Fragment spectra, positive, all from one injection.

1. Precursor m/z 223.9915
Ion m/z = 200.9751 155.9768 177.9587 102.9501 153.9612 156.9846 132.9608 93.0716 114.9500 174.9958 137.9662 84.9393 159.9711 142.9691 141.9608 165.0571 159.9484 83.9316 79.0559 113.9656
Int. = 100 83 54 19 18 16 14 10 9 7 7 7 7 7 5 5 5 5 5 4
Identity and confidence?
Reads as inorganic or metal-containing ion. Confidence 0.80. tR 17.0 min.

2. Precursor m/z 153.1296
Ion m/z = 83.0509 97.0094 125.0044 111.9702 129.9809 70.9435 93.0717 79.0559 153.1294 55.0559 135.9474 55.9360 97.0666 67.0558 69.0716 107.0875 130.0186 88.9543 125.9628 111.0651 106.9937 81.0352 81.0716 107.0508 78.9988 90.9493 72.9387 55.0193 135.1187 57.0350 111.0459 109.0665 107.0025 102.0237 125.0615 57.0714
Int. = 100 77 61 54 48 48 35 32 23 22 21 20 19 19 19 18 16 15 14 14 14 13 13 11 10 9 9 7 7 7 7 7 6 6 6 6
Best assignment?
Precursor loses C2H6O to 107.0875, C4H8 to 97.0666. tR 17.1 min.

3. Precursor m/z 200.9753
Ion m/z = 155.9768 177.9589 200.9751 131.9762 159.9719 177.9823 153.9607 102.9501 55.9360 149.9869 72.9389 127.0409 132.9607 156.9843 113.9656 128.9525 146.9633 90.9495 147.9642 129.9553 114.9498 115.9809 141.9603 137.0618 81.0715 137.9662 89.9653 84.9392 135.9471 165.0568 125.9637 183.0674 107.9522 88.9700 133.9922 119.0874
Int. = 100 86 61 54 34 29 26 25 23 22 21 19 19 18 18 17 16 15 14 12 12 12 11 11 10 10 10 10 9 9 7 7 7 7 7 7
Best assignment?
Reads as inorganic or metal-containing ion. Confidence 0.80. tR 17.0 min.

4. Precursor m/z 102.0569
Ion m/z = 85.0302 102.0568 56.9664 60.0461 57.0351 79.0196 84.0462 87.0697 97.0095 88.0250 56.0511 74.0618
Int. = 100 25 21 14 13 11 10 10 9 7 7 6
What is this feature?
Precursor loses NH3 to 85.0302, H2O to 84.0462, C2H2O to 60.0461, CH3NO to 57.0351. tR 17.0 min.

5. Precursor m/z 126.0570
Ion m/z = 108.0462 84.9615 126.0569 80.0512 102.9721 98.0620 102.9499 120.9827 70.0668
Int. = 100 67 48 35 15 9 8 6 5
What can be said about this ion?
Precursor loses H2O to 108.0462, CH2O2 to 80.0512. tR 17.0 min.

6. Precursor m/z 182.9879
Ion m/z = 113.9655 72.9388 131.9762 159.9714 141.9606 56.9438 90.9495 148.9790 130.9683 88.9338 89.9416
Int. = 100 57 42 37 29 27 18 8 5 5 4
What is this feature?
Reads as inorganic or metal-containing ion. Confidence 0.80. tR 17.1 min.

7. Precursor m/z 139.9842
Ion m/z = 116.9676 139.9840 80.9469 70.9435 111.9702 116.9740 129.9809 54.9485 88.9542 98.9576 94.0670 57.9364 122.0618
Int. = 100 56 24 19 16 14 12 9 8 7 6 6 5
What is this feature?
Reads as inorganic or metal-containing ion. Confidence 0.80. tR 17.1 min.

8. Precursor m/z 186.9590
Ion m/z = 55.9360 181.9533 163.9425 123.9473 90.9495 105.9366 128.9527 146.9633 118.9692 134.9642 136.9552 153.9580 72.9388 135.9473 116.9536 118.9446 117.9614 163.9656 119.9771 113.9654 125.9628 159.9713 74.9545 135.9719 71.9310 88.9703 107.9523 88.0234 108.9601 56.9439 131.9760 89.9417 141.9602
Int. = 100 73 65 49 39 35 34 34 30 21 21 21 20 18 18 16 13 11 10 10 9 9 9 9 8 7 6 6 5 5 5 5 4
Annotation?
Reads as inorganic or metal-containing ion. Confidence 0.80. tR 17.0 min.

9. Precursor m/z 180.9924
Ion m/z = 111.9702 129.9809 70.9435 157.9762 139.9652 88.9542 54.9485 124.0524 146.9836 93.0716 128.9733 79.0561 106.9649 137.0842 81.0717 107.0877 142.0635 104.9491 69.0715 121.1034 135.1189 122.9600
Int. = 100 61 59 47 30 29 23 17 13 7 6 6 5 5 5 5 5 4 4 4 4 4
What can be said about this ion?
Reads as inorganic or metal-containing ion. Confidence 0.80. tR 17.0 min.

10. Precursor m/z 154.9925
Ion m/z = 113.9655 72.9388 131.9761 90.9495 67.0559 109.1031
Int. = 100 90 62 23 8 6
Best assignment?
Reads as inorganic or metal-containing ion. Confidence 0.80. tR 17.0 min.

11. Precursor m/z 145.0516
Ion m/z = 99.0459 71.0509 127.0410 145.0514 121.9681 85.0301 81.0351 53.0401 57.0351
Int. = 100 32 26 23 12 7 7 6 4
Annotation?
Precursor loses H2O to 127.0410, CH2O2 to 99.0459, C2H2O3 to 71.0509. tR 17.0 min.

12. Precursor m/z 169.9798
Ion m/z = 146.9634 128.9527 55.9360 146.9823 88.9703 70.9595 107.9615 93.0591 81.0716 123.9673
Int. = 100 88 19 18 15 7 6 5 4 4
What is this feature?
Reads as inorganic or metal-containing ion. Confidence 0.80. tR 17.1 min.

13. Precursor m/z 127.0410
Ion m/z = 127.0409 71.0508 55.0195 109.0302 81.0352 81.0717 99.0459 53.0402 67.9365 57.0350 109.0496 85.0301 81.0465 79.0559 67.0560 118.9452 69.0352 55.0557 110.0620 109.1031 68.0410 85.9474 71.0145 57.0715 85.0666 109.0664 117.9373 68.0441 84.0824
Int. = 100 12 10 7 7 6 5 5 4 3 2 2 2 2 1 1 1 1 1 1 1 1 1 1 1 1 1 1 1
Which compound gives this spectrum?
Precursor loses H2O to 109.0302, CO to 99.0459, CH2O2 to 81.0352, C2H2O3 to 53.0402. tR 17.1 min.

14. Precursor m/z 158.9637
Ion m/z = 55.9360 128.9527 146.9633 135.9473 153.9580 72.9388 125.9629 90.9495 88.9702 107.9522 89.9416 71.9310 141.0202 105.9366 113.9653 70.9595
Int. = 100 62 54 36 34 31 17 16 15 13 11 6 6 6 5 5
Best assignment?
Reads as inorganic or metal-containing ion. Confidence 0.80. tR 17.0 min.

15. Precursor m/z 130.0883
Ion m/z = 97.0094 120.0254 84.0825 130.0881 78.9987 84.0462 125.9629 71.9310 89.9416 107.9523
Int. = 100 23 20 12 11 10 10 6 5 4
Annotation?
Precursor loses CH2O2 to 84.0825, C2H6O to 84.0462. tR 17.1 min.

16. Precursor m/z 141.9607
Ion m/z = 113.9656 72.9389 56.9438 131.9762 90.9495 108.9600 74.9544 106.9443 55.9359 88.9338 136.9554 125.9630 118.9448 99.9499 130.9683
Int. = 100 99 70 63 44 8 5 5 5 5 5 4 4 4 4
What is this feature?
Reads as inorganic or metal-containing ion. Confidence 0.80. tR 17.1 min.

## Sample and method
Organism or sample type: Homo sapiens
Study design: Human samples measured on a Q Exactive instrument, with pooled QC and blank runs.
Method: Q Exactive
Title: data grenoble-08-06-2020-blabla
Tags: chu
